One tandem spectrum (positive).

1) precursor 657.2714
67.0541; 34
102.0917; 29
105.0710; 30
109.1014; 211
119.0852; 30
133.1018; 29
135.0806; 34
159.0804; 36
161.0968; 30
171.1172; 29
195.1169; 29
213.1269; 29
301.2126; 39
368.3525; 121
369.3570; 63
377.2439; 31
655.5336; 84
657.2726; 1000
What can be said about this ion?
Small ions: 171.1172 C13H15+, 133.1018 C10H13+, 119.0852 C9H11+, 109.1014 C8H13+, 105.0710 C8H9+, 67.0541 C5H7+. No confident formula. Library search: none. RT 1166 s.

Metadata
Organism or sample type: Pseudo-nitzschia multistriata
Mass spectrometer: Bruker Daltonics maXis series
Medium: artificial sea water
Material: cell pellet endo-metabolites
Project: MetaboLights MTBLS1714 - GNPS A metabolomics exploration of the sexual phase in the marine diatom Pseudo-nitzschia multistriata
